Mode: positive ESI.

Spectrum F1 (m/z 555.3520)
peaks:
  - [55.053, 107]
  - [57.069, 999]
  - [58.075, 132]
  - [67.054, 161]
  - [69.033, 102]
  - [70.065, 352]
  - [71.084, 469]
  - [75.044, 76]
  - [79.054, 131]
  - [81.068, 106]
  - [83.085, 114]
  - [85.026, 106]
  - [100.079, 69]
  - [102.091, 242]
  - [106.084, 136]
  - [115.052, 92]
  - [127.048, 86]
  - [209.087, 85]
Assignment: Fragments with one fitting formula: 83.085 C6H11+, 79.054 C6H7+, 75.044 C3H7O2+, 70.065 C4H8N+, 57.069 C4H9+, 55.053 C4H7+. Possible markers: 70.065 (proline immonium). No formula scored well. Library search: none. It comes off at 2.6 min.

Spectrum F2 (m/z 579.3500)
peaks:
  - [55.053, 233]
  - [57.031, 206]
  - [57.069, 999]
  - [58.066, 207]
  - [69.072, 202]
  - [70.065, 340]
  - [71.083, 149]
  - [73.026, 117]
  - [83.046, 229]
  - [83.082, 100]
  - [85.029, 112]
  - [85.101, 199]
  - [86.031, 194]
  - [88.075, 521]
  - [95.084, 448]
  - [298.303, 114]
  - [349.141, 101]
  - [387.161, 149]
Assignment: Fragments with one fitting formula: 88.075 C4H10NO+, 85.101 C6H13+, 85.029 C4H5O2+, 70.065 C4H8N+, 58.066 C3H8N+, 57.069 C4H9+, 55.053 C4H7+. Possible markers: 70.065 (proline immonium). No formula scored well. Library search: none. It comes off at 2.6 min.

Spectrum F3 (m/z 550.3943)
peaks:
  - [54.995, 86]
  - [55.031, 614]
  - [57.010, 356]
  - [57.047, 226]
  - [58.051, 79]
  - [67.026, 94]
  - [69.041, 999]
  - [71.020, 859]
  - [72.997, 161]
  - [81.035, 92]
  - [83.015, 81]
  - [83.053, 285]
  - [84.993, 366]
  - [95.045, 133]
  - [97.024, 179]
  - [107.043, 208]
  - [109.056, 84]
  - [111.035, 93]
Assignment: The ion is C28H56NO9+. A better scan would help confirm this. Some main peaks are unassigned, so the spectrum may be mixed. It comes off at 2.6 min.

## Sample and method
Sample origin: Antarctic bacteria
Mass spectrometer: Agilent QTOF
Preparation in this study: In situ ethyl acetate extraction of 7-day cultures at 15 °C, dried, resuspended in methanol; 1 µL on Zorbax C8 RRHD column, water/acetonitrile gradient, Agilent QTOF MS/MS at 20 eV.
Sample metadata: medium: M2
Dataset: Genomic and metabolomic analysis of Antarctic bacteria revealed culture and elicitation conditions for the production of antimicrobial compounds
